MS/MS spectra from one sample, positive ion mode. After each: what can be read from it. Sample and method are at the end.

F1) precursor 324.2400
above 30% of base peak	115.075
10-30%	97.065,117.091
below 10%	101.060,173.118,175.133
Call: Low-mass fragments fit 117.091 C6H13O2+, 115.075 C6H11O2+, 97.065 C6H9O+. Retention 5.5 min.

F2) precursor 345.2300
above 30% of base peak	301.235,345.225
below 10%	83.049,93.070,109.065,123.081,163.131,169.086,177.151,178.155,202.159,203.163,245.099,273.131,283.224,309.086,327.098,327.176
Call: Low-mass fragments fit 123.081 C8H11O+, 109.065 C7H9O+, 83.049 C5H7O+. Retention 5.1 min.

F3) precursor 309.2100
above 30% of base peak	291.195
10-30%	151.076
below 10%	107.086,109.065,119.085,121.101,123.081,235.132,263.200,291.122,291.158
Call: Unassigned. Retention 6.2 min.

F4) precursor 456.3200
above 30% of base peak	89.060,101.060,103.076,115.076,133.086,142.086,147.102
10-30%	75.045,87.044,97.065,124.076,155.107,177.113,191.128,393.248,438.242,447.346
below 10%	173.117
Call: Low-mass fragments fit 173.117 C9H17O3+, 155.107 C9H15O2+, 147.102 C7H15O3+, 142.086 C7H12NO2+, 133.086 C6H13O3+, 124.076 C7H10NO+, 115.076 C6H11O2+, 103.076 C5H11O2+, 101.060 C5H9O2+, 97.065 C6H9O+, 89.060 C4H9O2+, 87.044 C4H7O2+. Often a marker: 133.086 (polyethylene glycol unit), 89.060 (polyethylene glycol unit); isomers are possible. Retention 6.1 min.

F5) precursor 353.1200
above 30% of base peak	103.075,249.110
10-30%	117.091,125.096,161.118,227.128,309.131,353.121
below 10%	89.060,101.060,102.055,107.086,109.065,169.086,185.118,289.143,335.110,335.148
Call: Ion formula probably C15H22NaO8+. (p = 0.59). Retention 5.7 min.
Assigned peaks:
89.060 = C4H9O2+
101.060 = C5H9O2+
103.075 = C5H11O2+
107.086 = C8H11+
109.065 = C7H9O+
117.091 = C6H13O2+
125.096 = C8H13O+
161.118 = C8H17O3+
169.086 = C9H13O3+
185.118 = C10H17O3+
227.128 = C12H19O4+
249.110 = C12H18NaO4+
309.131 = C14H22NaO6+ (CO2 lost)
335.110 = C15H20NaO7+ (H2O lost)
353.121 = C15H22NaO8+ (precursor)

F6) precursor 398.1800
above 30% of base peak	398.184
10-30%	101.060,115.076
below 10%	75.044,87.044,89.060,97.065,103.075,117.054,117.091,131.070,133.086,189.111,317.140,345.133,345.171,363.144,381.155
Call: Mass differences fit H2O + NH3 to 363.144. Ranked ion formulas (unconfirmed): C19H28NO8+, score 0.53. Top candidate: [M+NH4]+ of C19H24O8. If C19H28NO8+: peaks explained: 381.155 C19H25O8+, 363.144 C19H23O7+, 345.133 C19H21O6+, 317.140 C18H21O5+, 133.086 C6H13O3+, 131.070 C6H11O3+, 117.091 C6H13O2+, 117.054 C5H9O3+, 115.076 C6H11O2+, 103.075 C5H11O2+, 101.060 C5H9O2+, 97.065 C6H9O+, 89.060 C4H9O2+, 87.044 C4H7O2+, 75.044 C3H7O2+. Retention 5.2 min.

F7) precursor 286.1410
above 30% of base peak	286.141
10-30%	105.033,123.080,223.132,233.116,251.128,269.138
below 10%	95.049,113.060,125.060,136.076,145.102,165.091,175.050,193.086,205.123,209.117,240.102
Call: Likely formula C15H21NO3 ([M+Na]+, ion C15H21NNaO3+). Another ion of the same compound would help confirm this. (p = 0.89). Retention 5.4 min.
Assigned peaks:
95.049 = C6H7O+
105.033 = C7H5O+
113.060 = C6H9O2+
123.080 = C8H11O+
125.060 = C7H9O2+
136.076 = C8H10NO+
145.102 = C11H13+
165.091 = C10H13O2+
193.086 = C11H13O3+ (C4H8NNa lost)
205.123 = C13H17O2+ (C2H4NNaO lost)
209.117 = C12H17O3+ (C3H4NNa lost)
223.132 = C13H19O3+ (C2H2NNa lost)
269.138 = C15H20NNaO2+•
286.141 = C15H21NNaO3+ (precursor)

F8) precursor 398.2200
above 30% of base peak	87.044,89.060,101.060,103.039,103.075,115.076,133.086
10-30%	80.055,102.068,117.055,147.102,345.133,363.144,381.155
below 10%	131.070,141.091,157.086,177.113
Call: Low-mass fragments fit 157.086 C8H13O3+, 147.102 C7H15O3+, 141.091 C8H13O2+, 133.086 C6H13O3+, 131.070 C6H11O3+, 117.055 C5H9O3+, 115.076 C6H11O2+, 103.075 C5H11O2+, 103.039 C4H7O3+, 101.060 C5H9O2+, 89.060 C4H9O2+, 87.044 C4H7O2+. Often a marker: 133.086 (polyethylene glycol unit), 89.060 (polyethylene glycol unit); isomers are possible. Ranked ion formulas (unconfirmed): C17H36NO7S+, score 0.17. Retention 5.3 min.

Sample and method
Organism: Pseudo-nitzschia subpacifica
Mass spectrometer: Q-Exactive
Study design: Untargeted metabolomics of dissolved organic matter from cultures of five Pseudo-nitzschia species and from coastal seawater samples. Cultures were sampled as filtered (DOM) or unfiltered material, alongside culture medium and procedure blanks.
Material: culture dissolved organic matter
Extract: unfiltered
Data set: Pseudonitzschia Metabolomes
MassIVE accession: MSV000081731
